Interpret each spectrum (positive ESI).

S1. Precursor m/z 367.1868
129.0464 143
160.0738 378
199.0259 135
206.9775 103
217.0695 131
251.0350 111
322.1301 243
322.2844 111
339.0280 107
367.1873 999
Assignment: Precursor loses C2H7N to 322.1301. Composition C18H27N2O6+; not identified further. This scan alone may not settle the call. RT 0.5 min.

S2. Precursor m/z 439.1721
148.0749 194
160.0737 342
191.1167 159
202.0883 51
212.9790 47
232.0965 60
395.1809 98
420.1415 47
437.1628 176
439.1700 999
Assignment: Precursor loses CO2 to 395.1809. Ion C20H27N2O9+, likely [M+H]+ of C20H26N2O9; structure open. This scan alone may not settle the call. (p = 0.93). RT 1.3 min.
Structure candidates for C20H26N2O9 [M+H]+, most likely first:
- CNCCc1c[nH]c2ccc(OC3OC(COC(=O)CC(=O)O)C(O)C(O)C3O)cc12 (in silico), p=0.16
- other, p=0.84

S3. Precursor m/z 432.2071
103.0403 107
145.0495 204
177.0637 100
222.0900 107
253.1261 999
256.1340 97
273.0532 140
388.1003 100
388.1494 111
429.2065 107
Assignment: Ion C16H34NO12+, likely [M+NH4]+ of C16H30O12; structure open. This scan alone may not settle the call. (p = 0.83). RT 1.4 min.

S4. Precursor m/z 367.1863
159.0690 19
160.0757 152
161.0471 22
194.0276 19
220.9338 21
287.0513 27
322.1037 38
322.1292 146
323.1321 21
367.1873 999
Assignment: Precursor loses C2H7N to 322.1292. Best ion formula, uncertain: C18H27N2O6+. (p = 0.61). RT 0.7 min.
Structure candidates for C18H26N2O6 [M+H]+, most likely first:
- COc1ccc2c(c1)c(CN(C)C)cn2C1OC(CO)C(O)C(O)C1O (in silico), p=0.09
- CN(C)CCc1c[nH]c2ccc(OC3OC(CO)C(O)C(O)C3O)cc12, p=0.03
- other, p=0.88

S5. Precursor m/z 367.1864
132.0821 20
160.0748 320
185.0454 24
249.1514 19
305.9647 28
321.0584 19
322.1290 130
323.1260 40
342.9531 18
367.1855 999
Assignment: Precursor loses C2H7N to 322.1290. Best ion formula, uncertain: C18H27N2O6+. This scan alone may not settle the call. (p = 0.77). RT 0.7 min.
Structure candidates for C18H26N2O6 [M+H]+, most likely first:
- CN(C)CCc1c[nH]c2ccc(OC3OC(CO)C(O)C(O)C3O)cc12, p=0.18
- other, p=0.82

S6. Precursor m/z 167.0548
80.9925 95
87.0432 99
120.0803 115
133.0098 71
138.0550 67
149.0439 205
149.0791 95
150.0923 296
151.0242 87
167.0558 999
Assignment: Precursor loses H2O to 149.0439. By mass alone: 87.0432 C4H7O2+. RT 0.5 min.

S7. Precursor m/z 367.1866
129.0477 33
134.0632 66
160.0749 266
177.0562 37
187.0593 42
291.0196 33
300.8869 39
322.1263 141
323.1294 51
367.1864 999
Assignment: Precursor loses C2H7N to 322.1263. Ion C18H27N2O6+, likely [M+H]+ of C18H26N2O6; structure open. This scan alone may not settle the call. (p = 0.93). RT 0.6 min.
Structure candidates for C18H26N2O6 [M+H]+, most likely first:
- CN(C)CCc1c[nH]c2ccc(OC3OC(CO)C(O)C(O)C3O)cc12, p=0.48
- CN(C)CCc1c[nH]c2cc(OC3OC(CO)C(O)C(O)C3O)ccc12, p=0.17
- other, p=0.35

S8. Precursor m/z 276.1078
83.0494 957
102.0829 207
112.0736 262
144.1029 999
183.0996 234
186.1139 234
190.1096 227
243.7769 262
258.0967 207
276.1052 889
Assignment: Precursor loses H2O to 258.0967. Best ion formula, uncertain: C11H18NO7+. This scan alone may not settle the call. (p = 0.84). RT 1.4 min.

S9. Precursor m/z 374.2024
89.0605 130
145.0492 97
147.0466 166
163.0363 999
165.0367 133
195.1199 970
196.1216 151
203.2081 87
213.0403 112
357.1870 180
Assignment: Composition C14H32NO10+; not identified further. This scan alone may not settle the call. Some main peaks are unassigned, so the spectrum may be mixed. RT 1.2 min.

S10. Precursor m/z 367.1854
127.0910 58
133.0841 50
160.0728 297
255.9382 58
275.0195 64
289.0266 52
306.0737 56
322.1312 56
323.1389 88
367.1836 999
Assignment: Composition C18H27N2O6+; not identified further. This scan alone may not settle the call. RT 0.6 min.

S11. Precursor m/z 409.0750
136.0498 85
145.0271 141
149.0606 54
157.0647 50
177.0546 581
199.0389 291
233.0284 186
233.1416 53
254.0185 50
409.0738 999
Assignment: [M+Na]+ of C16H18O11, probably O-Feruloylgalactaric acid, COc1cc(C=CC(=O)OC(C(=O)O)C(O)C(O)C(O)C(=O)O)ccc1O. Class: Organooxygen compounds. This scan alone may not settle the call. (p = 0.80). RT 1.5 min.
Structure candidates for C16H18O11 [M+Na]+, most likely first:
- O-Feruloylgalactaric acid, COc1cc(C=CC(=O)OC(C(=O)O)C(O)C(O)C(O)C(=O)O)ccc1O, p=0.80
- other, p=0.20

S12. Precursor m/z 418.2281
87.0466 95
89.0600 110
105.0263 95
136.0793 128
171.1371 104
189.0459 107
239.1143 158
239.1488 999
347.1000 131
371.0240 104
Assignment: Ion C16H36NO11+, likely [M+NH4]+ of C16H32O11; structure open. Class: Organooxygen compounds. This scan alone may not settle the call. (p = 0.93). RT 1.4 min.
Structure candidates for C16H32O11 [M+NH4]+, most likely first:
- OCCOCCOCCOCCOCCOC1OC(CO)C(O)C(O)C1O (in silico), p=0.18
- other, p=0.82

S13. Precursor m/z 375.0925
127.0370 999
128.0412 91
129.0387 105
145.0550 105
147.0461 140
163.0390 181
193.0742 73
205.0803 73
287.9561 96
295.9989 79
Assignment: Best ion formula, uncertain: C15H19O11+. This scan alone may not settle the call. (p = 0.70). RT 1.0 min.

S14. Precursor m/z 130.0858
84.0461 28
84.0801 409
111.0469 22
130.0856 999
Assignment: Precursor loses CH2O2 to 84.0801. Ion C6H12NO2+, likely [M+H]+ of C6H11NO2; structure open. (p = 0.79). RT 0.3 min.
Structure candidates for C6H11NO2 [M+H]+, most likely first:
- cycloleucine, NC1(C(=O)O)CCCC1, p=0.09
- Pipecolic acid, O=C(O)C1CCCCN1, p=0.04
- other, p=0.87

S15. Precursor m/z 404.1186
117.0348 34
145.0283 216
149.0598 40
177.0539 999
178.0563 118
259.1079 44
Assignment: [M+NH4]+ of C16H18O11, probably O-Feruloylgalactaric acid, COc1cc(C=CC(=O)OC(C(=O)O)C(O)C(O)C(O)C(=O)O)ccc1O. Class: Organooxygen compounds. (p = 0.81). RT 1.5 min.
Structure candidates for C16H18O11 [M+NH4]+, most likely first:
- O-Feruloylgalactaric acid, COc1cc(C=CC(=O)OC(C(=O)O)C(O)C(O)C(O)C(=O)O)ccc1O, p=0.81
- other, p=0.19

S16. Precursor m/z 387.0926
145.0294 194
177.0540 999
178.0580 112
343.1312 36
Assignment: [M+H]+ of C16H18O11; best candidate, uncertain: O-Feruloylgalactaric acid, COc1cc(C=CC(=O)OC(C(=O)O)C(O)C(O)C(O)C(=O)O)ccc1O. (p = 0.50). RT 1.6 min.
Structure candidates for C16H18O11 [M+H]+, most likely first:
- O-Feruloylgalactaric acid, COc1cc(C=CC(=O)OC(C(=O)O)C(O)C(O)C(O)C(=O)O)ccc1O, p=0.50
- other, p=0.50

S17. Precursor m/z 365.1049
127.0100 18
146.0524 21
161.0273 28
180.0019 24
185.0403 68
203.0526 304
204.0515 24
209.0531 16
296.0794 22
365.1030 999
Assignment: Precursor loses C6H10O5 to 203.0526, C6H12O6 to 185.0403. Ion C12H22NaO11+, likely [M+Na]+ of C12H22O11; structure open. Class: Organooxygen compounds. (p = 0.82). RT 0.3 min.

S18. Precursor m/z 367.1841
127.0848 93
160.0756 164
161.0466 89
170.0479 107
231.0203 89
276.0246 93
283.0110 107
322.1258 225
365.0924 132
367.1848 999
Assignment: Precursor loses C2H7N to 322.1258. Composition C18H27N2O6+; not identified further. This scan alone may not settle the call. RT 0.6 min.

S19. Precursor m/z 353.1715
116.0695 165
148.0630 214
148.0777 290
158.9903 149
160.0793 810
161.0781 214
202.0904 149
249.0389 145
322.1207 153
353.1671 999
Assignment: Composition C17H25N2O6+; not identified further. This scan alone may not settle the call. RT 0.4 min.

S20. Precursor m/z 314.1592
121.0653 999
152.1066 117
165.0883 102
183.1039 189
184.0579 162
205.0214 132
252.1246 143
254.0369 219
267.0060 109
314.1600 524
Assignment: Precursor loses C6H10O5 to 152.1066. Ion C15H24NO6+, likely [M+H]+ of C15H23NO6; structure open. This scan alone may not settle the call. (p = 0.88). RT 0.4 min.
Structure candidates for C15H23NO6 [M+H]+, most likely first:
- CNCCc1ccc(OC2OC(CO)C(O)C(O)C2O)cc1 (in silico), p=0.15
- other, p=0.85

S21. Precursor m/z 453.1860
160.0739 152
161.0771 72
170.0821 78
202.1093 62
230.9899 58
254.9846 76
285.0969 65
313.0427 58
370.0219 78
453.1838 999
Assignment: Ion C21H29N2O9+, likely [M+H]+ of C21H28N2O9; structure open. This scan alone may not settle the call. (p = 0.92). RT 1.3 min.

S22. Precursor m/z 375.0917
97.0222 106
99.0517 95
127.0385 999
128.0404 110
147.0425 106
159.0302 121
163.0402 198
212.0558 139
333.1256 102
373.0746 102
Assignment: Best ion formula, uncertain: C15H19O11+. This scan alone may not settle the call. (p = 0.70). RT 1.0 min.

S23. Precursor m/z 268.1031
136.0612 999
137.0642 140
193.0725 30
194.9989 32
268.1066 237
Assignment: Precursor loses C5H8O4 to 136.0612. Ion C10H14N5O4+, likely [M+H]+ of C10H13N5O4; structure open. Class: Purine nucleosides. (p = 0.76). RT 0.4 min.
Structure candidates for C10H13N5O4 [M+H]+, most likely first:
- Adenosine, Nc1ncnc2c1ncn2C1OC(CO)C(O)C1O, p=0.22
- 2-(6-aminopurin-9-yl)-5-methoxyoxolane-3,4-diol, COC1OC(n2cnc3c(N)ncnc32)C(O)C1O, p=0.07
- other, p=0.71

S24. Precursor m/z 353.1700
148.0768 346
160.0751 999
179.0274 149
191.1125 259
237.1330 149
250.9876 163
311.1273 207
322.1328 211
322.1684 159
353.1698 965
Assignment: Composition C17H25N2O6+; not identified further. This scan alone may not settle the call. RT 0.6 min.

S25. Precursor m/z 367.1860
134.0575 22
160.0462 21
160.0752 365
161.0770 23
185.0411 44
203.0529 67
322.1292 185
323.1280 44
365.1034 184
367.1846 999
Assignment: Precursor loses C2H7N to 322.1292. Ion C18H27N2O6+, likely [M+H]+ of C18H26N2O6; structure open. This scan alone may not settle the call. (p = 0.90). RT 0.3 min.
Structure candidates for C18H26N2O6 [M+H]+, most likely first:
- CN(C)CCc1c[nH]c2ccc(OC3OC(CO)C(O)C(O)C3O)cc12, p=0.40
- CN(C)CCc1c[nH]c2cc(OC3OC(CO)C(O)C(O)C3O)ccc12, p=0.15
- CN(C)CCc1c[nH]c2cccc(OC3(CO)OC(CO)C(O)C3O)c12, p=0.04
- other, p=0.41

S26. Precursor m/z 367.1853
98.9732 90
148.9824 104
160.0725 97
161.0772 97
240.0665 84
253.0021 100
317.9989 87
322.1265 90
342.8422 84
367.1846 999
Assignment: Precursor loses C2H7N to 322.1265. Composition C18H27N2O6+; not identified further. This scan alone may not settle the call. RT 0.5 min.

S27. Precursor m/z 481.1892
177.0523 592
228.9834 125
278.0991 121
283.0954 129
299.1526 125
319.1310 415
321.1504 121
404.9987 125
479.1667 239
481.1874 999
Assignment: Best ion formula, uncertain: C18H34NaO13+. This ion alone may not settle the call. RT 1.5 min.

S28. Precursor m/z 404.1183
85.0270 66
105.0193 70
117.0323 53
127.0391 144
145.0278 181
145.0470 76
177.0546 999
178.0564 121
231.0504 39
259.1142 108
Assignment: [M+NH4]+ of C16H18O11, probably O-Feruloylgalactaric acid, COc1cc(C=CC(=O)OC(C(=O)O)C(O)C(O)C(O)C(=O)O)ccc1O. (p = 0.77). RT 1.6 min.
Structure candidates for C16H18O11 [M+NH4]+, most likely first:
- O-Feruloylgalactaric acid, COc1cc(C=CC(=O)OC(C(=O)O)C(O)C(O)C(O)C(=O)O)ccc1O, p=0.77
- other, p=0.23

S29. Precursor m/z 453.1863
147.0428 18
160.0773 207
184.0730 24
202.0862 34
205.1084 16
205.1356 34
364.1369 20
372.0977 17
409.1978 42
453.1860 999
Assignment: Precursor loses CO2 to 409.1978. Composition C21H29N2O9+; not identified further. This scan alone may not settle the call. RT 1.3 min.

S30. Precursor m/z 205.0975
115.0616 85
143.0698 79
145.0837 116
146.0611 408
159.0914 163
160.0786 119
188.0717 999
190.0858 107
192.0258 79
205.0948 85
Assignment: Precursor loses NH3 to 188.0717, CH2O2 to 159.0914. Ion C11H13N2O2+, likely [M+H]+ of C11H12N2O2; structure open. (p = 0.89). RT 1.3 min.
Structure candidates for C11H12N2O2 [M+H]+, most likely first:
- Tryptophan, NC(Cc1c[nH]c2ccccc12)C(=O)O, p=0.24
- 2-(1H-indol-3-ylmethylamino)acetic acid, O=C(O)CNCc1c[nH]c2ccccc12, p=0.12
- other, p=0.64

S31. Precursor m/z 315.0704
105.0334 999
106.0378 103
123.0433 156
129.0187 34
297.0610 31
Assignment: [M+H]+ of C13H14O9; best candidate, uncertain: 2-benzoyloxy-3,4,5-trihydroxyhexanedioic acid, O=C(OC(C(=O)O)C(O)C(O)C(O)C(=O)O)c1ccccc1. (p = 0.64). RT 1.1 min.
Structure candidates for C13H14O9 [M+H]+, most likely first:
- 2-benzoyloxy-3,4,5-trihydroxyhexanedioic acid, O=C(OC(C(=O)O)C(O)C(O)C(O)C(=O)O)c1ccccc1, p=0.64
- other, p=0.36

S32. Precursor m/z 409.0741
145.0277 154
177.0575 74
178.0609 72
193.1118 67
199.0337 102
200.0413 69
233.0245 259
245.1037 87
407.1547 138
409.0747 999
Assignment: Composition C16H18NaO11+; not identified further. This scan alone may not settle the call. RT 1.3 min.

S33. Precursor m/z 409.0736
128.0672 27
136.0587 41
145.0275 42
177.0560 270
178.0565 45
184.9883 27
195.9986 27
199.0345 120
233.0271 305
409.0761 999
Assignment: [M+Na]+ of C16H18O11, probably O-Feruloylgalactaric acid, COc1cc(C=CC(=O)OC(C(=O)O)C(O)C(O)C(O)C(=O)O)ccc1O. Class: Organooxygen compounds. This scan alone may not settle the call. (p = 0.80). RT 1.5 min.
Structure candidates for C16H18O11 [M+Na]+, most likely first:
- O-Feruloylgalactaric acid, COc1cc(C=CC(=O)OC(C(=O)O)C(O)C(O)C(O)C(=O)O)ccc1O, p=0.80
- other, p=0.20

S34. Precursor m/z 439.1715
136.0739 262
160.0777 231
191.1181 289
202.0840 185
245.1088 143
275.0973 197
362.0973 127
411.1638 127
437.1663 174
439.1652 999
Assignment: Ion C20H27N2O9+, likely [M+H]+ of C20H26N2O9; structure open. This scan alone may not settle the call. (p = 0.93). RT 1.3 min.
Structure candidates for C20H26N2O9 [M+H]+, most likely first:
- CNCCc1c[nH]c2ccc(OC3OC(COC(=O)CC(=O)O)C(O)C(O)C3O)cc12 (in silico), p=0.16
- other, p=0.84

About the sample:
Species: Citrus sinensis
Acquired on: maXis 4G
Sample: material: leaf; extract: ethanol (100%)
Dataset: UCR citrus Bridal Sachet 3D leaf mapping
Keywords: citrus, orange, HLB, greening, leaf
